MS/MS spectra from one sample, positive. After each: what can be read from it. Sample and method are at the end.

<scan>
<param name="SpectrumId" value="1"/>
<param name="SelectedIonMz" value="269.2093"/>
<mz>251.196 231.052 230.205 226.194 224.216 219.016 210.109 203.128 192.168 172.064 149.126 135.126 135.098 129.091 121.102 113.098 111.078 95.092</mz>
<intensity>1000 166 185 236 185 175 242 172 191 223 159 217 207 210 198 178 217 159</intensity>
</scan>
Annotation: Best ion formula, uncertain: C16H29O3+. A better scan would help confirm this. Much of the strong signal is not assigned to this ion. Elutes at 5.0 min.

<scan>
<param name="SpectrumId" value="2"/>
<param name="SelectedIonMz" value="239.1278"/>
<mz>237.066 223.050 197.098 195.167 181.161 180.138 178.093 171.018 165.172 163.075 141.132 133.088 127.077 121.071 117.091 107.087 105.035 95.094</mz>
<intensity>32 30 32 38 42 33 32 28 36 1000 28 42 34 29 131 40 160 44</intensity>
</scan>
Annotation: Ion C13H19O4+, likely [M+H]+ of C13H18O4; structure open. Likely class: Benzene and substituted derivatives. A better scan would help confirm this. Elutes at 4.9 min.
Chance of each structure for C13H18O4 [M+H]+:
1-(2-hydroxypropoxy)propan-2-yl benzoate, CC(O)COCC(C)OC(=O)c1ccccc1: 30%
3-(3-hydroxypropoxy)propyl benzoate, O=C(OCCCOCCCO)c1ccccc1: 11%
2-(2-hydroxypropoxy)propyl benzoate, CC(O)COC(C)COC(=O)c1ccccc1: 5%
1-(1-hydroxypropan-2-yloxy)propan-2-yl benzoate, CC(CO)OCC(C)OC(=O)c1ccccc1: 5%
2-(1-hydroxypropan-2-yloxy)propyl benzoate, CC(CO)OC(C)COC(=O)c1ccccc1: 3%
none of these: 46%
Peak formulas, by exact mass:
105.035 C7H5O+
117.091 C6H13O2+
163.075 C10H11O2+ loss of C3H8O2

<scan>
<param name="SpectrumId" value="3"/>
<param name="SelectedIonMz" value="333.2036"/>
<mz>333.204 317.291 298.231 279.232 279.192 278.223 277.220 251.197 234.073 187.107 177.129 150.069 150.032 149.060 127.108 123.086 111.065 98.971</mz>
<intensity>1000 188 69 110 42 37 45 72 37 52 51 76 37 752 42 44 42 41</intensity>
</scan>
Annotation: Best ion formula, uncertain: C20H29O4+. A better scan would help confirm this. Elutes at 5.0 min.
Peak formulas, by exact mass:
149.060 C9H9O2+
177.129 C12H17O+
333.204 C20H29O4+ precursor

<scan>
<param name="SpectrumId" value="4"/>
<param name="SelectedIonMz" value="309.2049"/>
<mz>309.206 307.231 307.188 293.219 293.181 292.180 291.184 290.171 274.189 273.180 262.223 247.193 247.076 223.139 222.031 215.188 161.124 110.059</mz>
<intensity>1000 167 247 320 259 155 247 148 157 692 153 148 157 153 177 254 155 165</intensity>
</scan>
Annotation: Best ion formula, uncertain: C18H29O4+. A better scan would help confirm this. Much of the strong signal is not assigned to this ion. Elutes at 4.6 min.

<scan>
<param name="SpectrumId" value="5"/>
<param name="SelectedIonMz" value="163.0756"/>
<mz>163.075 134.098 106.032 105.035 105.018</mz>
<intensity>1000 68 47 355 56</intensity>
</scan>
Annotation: Ion C10H11O2+, likely [M+H]+ of C10H10O2; structure open. A better scan would help confirm this. Elutes at 4.8 min.
Chance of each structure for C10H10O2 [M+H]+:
Benzoylacetone, CC(=O)CC(=O)c1ccccc1: 28%
Allyl benzoate, C=CCOC(=O)c1ccccc1: 10%
[6-(2-methoxyethenyl)cyclohexa-2,4-dien-1-ylidene]methanone, COC=CC1C=CC=CC1=C=O: 7%
none of these: 55%
Peak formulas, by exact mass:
105.035 C7H5O+ loss of C3H6O
163.075 C10H11O2+ precursor

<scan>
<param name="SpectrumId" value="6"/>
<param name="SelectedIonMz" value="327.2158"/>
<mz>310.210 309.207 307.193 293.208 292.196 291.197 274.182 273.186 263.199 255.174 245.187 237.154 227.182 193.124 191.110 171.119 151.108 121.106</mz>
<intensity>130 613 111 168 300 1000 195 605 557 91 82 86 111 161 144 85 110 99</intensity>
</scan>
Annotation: Ion C18H31O5+, likely [M+H]+ of C18H30O5; structure open. Elutes at 4.8 min.
Peak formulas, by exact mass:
193.124 C12H17O2+
227.182 C17H23+
255.174 C18H23O+ loss of H8O4
263.199 C17H27O2+ loss of CH2O2 + H2O
273.186 C18H25O2+ loss of 3 H2O
291.197 C18H27O3+ loss of 2 H2O
309.207 C18H29O4+ loss of H2O

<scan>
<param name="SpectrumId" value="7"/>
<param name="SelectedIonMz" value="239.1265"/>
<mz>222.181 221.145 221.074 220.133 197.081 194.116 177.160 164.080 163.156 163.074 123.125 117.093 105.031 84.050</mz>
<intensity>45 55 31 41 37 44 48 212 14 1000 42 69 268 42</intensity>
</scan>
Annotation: Ion C13H19O4+, likely [M+H]+ of C13H18O4; structure open. A better scan would help confirm this. Elutes at 4.6 min.
Chance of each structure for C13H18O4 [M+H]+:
1-(2-hydroxypropoxy)propan-2-yl benzoate, CC(O)COCC(C)OC(=O)c1ccccc1: 17%
1-(1-hydroxypropan-2-yloxy)propan-2-yl benzoate, CC(CO)OCC(C)OC(=O)c1ccccc1: 8%
2-(2-hydroxypropoxy)propyl benzoate, CC(O)COC(C)COC(=O)c1ccccc1: 8%
3-(3-hydroxypropoxy)propyl benzoate, O=C(OCCCOCCCO)c1ccccc1: 5%
2-(1-hydroxypropan-2-yloxy)propyl benzoate, CC(CO)OC(C)COC(=O)c1ccccc1: 4%
none of these: 58%
Peak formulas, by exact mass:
117.093 C6H13O2+
163.074 C10H11O2+ loss of C3H8O2

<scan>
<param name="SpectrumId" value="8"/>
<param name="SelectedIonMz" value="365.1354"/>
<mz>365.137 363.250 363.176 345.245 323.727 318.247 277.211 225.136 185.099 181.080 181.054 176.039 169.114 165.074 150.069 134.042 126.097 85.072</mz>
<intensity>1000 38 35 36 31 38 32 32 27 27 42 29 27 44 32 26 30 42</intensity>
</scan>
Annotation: Ion formula C20H22NaO5+; adduct and structure open. Another ion of the same compound would help confirm this. Elutes at 4.8 min.

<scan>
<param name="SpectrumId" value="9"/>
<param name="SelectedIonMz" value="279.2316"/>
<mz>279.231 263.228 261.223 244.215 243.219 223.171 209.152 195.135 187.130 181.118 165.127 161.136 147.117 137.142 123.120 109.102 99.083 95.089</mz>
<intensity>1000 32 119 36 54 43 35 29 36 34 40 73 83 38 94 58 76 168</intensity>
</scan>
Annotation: Ion formula C18H31O2+; adduct and structure open. Elutes at 4.8 min.

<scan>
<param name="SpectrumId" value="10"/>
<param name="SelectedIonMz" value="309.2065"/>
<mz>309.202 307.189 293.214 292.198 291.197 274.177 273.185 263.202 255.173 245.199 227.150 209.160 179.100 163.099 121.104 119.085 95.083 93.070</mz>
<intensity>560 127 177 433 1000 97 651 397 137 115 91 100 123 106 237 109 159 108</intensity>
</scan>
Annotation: Best ion formula, uncertain: C18H29O4+. Elutes at 4.8 min.
Peak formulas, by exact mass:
93.070 C7H9+
119.085 C9H11+
255.173 C18H23O+ loss of 3 H2O
263.202 C17H27O2+ loss of CH2O2
273.185 C18H25O2+ loss of 2 H2O
291.197 C18H27O3+ loss of H2O

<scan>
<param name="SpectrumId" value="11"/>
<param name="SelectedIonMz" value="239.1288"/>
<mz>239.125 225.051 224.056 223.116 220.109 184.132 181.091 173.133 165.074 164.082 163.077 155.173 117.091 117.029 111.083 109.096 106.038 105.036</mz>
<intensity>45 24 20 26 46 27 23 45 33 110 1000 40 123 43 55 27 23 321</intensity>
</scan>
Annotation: Ion C13H19O4+, likely [M+H]+ of C13H18O4; structure open. A better scan would help confirm this. Elutes at 4.8 min.
Chance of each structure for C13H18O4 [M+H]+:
1-(2-hydroxypropoxy)propan-2-yl benzoate, CC(O)COCC(C)OC(=O)c1ccccc1: 17%
1-(1-hydroxypropan-2-yloxy)propan-2-yl benzoate, CC(CO)OCC(C)OC(=O)c1ccccc1: 8%
2-(2-hydroxypropoxy)propyl benzoate, CC(O)COC(C)COC(=O)c1ccccc1: 8%
3-(3-hydroxypropoxy)propyl benzoate, O=C(OCCCOCCCO)c1ccccc1: 5%
2-(1-hydroxypropan-2-yloxy)propyl benzoate, CC(CO)OC(C)COC(=O)c1ccccc1: 4%
none of these: 58%
Peak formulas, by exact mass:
117.091 C6H13O2+
163.077 C10H11O2+ loss of C3H8O2
239.125 C13H19O4+ precursor

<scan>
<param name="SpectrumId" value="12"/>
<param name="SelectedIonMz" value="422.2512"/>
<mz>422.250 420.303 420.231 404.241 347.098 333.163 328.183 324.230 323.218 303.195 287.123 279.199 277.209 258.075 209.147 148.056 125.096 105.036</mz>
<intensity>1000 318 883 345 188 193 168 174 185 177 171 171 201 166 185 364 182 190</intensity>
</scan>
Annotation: Neutral losses: H2O to 404.241. Formula: undetermined. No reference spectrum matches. Elutes at 5.0 min.

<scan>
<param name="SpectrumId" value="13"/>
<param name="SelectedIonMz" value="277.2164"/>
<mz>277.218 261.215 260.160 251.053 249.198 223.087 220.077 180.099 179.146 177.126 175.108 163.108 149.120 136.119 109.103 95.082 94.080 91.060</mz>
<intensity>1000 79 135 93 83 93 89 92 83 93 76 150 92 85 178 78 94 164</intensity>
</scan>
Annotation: Ion formula C18H29O2+; adduct and structure open. A better scan would help confirm this. Elutes at 4.7 min.

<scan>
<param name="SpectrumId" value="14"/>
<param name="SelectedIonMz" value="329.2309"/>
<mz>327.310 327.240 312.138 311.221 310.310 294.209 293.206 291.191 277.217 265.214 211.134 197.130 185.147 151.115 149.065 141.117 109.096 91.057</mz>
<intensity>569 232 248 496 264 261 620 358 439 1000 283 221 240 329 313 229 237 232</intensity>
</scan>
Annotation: Best ion formula, uncertain: C18H33O5+. A better scan would help confirm this. Much of the strong signal is not assigned to this ion. Elutes at 4.9 min.

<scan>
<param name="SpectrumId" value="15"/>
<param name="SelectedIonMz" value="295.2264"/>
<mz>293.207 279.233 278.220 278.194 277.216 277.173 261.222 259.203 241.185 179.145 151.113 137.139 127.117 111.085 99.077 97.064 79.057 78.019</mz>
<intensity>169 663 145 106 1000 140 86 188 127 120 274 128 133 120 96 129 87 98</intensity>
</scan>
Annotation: Ion formula C18H31O3+; adduct and structure open. Elutes at 4.7 min.

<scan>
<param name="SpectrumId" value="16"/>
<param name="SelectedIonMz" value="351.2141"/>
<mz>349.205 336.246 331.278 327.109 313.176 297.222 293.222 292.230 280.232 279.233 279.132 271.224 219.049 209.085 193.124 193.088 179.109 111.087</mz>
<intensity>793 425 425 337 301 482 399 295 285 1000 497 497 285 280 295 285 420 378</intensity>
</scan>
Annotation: Formula: undetermined. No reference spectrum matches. Elutes at 4.9 min.

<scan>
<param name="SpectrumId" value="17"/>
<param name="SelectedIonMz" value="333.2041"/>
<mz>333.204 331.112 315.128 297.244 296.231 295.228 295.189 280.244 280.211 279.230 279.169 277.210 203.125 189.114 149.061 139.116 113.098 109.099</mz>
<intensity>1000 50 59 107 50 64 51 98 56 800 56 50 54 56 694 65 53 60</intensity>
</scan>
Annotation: Best ion formula, uncertain: C20H29O4+. A better scan would help confirm this. Elutes at 4.9 min.

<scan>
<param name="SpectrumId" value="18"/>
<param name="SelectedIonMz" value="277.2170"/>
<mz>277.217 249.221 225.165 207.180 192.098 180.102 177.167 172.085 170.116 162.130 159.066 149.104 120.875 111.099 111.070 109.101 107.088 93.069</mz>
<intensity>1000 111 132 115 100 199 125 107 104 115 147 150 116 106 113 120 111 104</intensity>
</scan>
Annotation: Best ion formula, uncertain: C18H29O2+. A better scan would help confirm this. Much of the strong signal is not assigned to this ion. Elutes at 4.7 min.

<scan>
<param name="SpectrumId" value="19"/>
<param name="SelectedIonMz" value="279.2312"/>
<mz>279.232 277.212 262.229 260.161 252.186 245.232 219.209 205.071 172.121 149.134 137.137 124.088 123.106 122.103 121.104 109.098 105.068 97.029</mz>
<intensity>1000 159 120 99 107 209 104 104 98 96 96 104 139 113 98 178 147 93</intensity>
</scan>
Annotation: Ion formula C18H31O2+; adduct and structure open. A better scan would help confirm this. Elutes at 5.0 min.

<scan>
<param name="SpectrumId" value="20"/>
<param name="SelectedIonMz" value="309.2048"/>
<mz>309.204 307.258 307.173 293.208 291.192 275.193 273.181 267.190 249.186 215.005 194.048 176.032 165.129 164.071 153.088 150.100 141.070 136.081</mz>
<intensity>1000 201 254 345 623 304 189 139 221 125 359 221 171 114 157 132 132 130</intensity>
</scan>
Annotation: Best ion formula, uncertain: C18H29O4+. A better scan would help confirm this. Elutes at 4.7 min.

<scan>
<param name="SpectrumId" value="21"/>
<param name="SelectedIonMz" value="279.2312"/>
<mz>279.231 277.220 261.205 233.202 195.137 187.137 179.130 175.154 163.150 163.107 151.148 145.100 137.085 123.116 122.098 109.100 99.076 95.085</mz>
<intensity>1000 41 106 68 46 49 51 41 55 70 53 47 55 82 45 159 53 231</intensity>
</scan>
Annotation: Best ion formula, uncertain: C18H31O2+. Elutes at 4.8 min.

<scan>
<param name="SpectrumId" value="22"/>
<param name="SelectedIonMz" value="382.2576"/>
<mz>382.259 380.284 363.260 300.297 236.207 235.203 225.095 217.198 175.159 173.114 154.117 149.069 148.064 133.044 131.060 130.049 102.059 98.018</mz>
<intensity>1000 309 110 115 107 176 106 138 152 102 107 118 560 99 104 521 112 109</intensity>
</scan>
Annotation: Best ion formula, uncertain: C21H36NO5+. Elutes at 4.7 min.

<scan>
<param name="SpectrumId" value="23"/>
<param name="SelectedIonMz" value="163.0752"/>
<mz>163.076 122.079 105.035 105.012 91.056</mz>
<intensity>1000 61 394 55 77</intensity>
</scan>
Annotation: Ion formula C10H11O2+; adduct and structure open. A better scan would help confirm this. Elutes at 4.7 min.
Chance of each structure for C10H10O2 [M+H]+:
Allyl benzoate, C=CCOC(=O)c1ccccc1: 22%
Benzoylacetone, CC(=O)CC(=O)c1ccccc1: 15%
none of these: 63%
Peak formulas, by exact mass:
105.035 C7H5O+ loss of C3H6O
163.076 C10H11O2+ precursor

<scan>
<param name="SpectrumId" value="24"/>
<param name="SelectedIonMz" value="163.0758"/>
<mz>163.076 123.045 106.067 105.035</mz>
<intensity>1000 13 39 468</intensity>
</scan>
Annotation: Ion C10H11O2+, likely [M+H]+ of C10H10O2; structure open. Elutes at 4.8 min.
Chance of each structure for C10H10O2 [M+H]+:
Allyl benzoate, C=CCOC(=O)c1ccccc1: 25%
cyclopropyl benzoate, O=C(OC1CC1)c1ccccc1: 16%
Benzoylacetone, CC(=O)CC(=O)c1ccccc1: 11%
none of these: 48%
Peak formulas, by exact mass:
105.035 C7H5O+ loss of C3H6O
163.076 C10H11O2+ precursor

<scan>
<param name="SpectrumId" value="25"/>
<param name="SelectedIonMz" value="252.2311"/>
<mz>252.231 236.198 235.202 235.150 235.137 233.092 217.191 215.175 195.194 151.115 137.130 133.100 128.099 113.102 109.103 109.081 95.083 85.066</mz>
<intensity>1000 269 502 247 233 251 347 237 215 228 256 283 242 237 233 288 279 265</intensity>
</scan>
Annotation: Best ion formula, uncertain: C16H30NO+. A better scan would help confirm this. Elutes at 5.0 min.

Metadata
Sample origin: Homo sapiens
MS platform: maXis
Preparation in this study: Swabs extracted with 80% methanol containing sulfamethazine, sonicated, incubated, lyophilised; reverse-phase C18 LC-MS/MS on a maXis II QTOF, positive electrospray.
Sample: extract: 80% methanol; clinical group: deceased; material: skin swab; treatment: decomposition of donor body outdoors; method: reverse phase C18, positive ESI, maXis II
Study: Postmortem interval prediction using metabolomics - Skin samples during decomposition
